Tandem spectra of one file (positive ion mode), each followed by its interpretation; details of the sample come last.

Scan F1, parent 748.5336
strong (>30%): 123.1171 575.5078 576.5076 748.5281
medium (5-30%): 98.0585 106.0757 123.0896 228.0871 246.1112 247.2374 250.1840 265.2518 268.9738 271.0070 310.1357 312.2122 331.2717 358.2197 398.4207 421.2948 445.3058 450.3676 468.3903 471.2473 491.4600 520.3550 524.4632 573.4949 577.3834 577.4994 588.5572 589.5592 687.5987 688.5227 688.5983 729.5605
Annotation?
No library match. Ranked ion formulas (unconfirmed): C41H75NNaO9+, score 0.13. Fragments with one fitting formula: 123.1171 C9H15+. Elutes at 577 s.

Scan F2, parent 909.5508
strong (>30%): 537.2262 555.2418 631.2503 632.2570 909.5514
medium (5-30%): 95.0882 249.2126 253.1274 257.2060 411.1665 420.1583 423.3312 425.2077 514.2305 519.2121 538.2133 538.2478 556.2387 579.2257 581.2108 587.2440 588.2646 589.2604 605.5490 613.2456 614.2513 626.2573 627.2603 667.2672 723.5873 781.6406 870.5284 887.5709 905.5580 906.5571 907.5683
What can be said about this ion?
Ion formula probably C55H74N4NaO6+. Elutes at 549 s.
Chance of each structure for C55H74N4O6 [M+Na]+: Bacteriochlorophyll B, CC=C1c2cc3[nH]c4c(c3C)C(=O)C(C(=O)OC)c4c3nc(cc4[nH]c(cc(n2)C1C)c(C(C)=O)c4C)C(C)C3CCC(=O)OCC=C(C)CCCC(C)CCCC(C)CCCC(C)C (0.20); none of these (0.80)
Annotated peaks: 909.5514: C55H74N4NaO6+ precursor; 627.2603: C36H36N4NaO5+; 626.2573: C37H37N3NaO5+; 613.2456: C35H34N4NaO5+; 581.2108: C34H30N4NaO4+; 556.2387: C30H35N3NaO6+; 538.2133: C33H29N3NaO3+

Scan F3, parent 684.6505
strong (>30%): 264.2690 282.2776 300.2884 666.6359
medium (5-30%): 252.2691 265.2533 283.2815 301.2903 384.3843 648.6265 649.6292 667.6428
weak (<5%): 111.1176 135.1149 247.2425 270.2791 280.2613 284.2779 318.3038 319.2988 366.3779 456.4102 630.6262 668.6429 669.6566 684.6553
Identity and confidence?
Tentatively the lipid Cer 42:0;O4 (C42H85NO5, [M+H]+). Elutes at 566 s.
Annotated peaks: 684.6553: C42H86NO5+ precursor; 666.6359: C42H84NO4+ (loss of H2O); 648.6265: C42H82NO3+ (loss of 2 H2O); 384.3843: C24H50NO2+; 300.2884: C18H38NO2+; 282.2776: C18H36NO+; 270.2791: C17H36NO+; 265.2533: C18H33O+; 264.2690: C18H34N+; 252.2691: C17H34N+

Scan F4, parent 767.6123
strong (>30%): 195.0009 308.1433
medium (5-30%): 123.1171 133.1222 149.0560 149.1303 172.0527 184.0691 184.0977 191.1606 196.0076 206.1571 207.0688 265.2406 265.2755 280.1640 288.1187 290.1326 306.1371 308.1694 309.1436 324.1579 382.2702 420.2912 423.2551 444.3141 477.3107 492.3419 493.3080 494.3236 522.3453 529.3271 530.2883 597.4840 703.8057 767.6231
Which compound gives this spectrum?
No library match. No confident formula. Fragments with one fitting formula: 133.1222 C7H17O2+, 123.1171 C9H15+. Elutes at 567 s.

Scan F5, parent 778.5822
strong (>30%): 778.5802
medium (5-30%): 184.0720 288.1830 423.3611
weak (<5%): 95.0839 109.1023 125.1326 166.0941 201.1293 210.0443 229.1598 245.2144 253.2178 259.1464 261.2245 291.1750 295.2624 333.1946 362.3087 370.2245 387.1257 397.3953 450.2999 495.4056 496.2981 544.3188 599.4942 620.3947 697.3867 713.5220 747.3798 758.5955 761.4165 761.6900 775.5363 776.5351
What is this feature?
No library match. No confident formula. Fragments with one fitting formula: 125.1326 C9H17+, 109.1023 C8H13+. Elutes at 560 s.

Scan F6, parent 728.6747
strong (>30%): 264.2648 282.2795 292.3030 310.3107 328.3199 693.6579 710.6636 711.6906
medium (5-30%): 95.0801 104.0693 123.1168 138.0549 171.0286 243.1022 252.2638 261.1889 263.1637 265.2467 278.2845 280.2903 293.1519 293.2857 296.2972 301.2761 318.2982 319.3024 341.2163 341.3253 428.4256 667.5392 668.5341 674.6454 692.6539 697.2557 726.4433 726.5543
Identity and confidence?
Tentatively the lipid Cer 44:0;O5 (C44H89NO6, [M+H]+). Elutes at 579 s.
Annotated peaks: 710.6636: C44H88NO5+ (loss of H2O); 692.6539: C44H86NO4+ (loss of 2 H2O); 674.6454: C44H84NO3+ (loss of 3 H2O); 328.3199: C20H42NO2+; 318.2982: C18H40NO3+; 310.3107: C20H40NO+; 293.2857: C20H37O+; 282.2795: C18H36NO+; 278.2845: C19H36N+; 263.1637: C16H23O3+; 138.0549: C7H8NO2+; 123.1168: C9H15+; 104.0693: C4H10NO2+

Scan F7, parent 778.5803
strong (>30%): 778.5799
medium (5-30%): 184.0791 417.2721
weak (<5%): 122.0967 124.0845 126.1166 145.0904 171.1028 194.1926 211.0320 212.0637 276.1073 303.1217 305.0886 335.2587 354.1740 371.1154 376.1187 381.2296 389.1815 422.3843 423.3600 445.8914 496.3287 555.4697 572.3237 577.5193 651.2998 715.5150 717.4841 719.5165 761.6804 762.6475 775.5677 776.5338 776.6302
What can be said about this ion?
Ion formula probably C43H81NNaO9+. This ion alone may not settle the call. Elutes at 558 s.
Annotated peaks: 778.5799: C43H81NNaO9+ precursor; 555.4697: C35H64NaO3+; 496.3287: C27H46NO7+; 389.1815: C18H29O9+; 354.1740: C14H28NO9+; 335.2587: C21H35O3+; 171.1028: C9H15O3+; 122.0967: C8H12N+

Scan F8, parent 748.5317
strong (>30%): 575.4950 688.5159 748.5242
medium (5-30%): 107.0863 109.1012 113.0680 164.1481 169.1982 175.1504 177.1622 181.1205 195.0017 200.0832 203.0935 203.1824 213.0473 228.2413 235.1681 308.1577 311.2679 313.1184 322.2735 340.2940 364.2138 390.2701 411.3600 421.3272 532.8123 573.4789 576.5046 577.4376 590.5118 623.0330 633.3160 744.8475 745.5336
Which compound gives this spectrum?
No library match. No confident formula. Fragments with one fitting formula: 109.1012 C8H13+, 107.0863 C8H11+. Elutes at 576 s.

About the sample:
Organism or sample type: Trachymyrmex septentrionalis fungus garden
Acquired on: maXis
Study design: Fungus garden extracts from Trachymyrmex septentrionalis ant colonies were profiled by LC-MS/MS to test an ion identity networking workflow. The design is observational across colonies, with methanol blanks and a standard mix.
Method: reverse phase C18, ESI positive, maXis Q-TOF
Extract: dichloromethane-methanol 2:1
Latitude and longitude as deposited: 39.71 N, 74.56 W
Material: fungus garden
Data set: IIN - Fungus-growing T. septentrionalis Gardens Extracts LC-MS/MS
MassIVE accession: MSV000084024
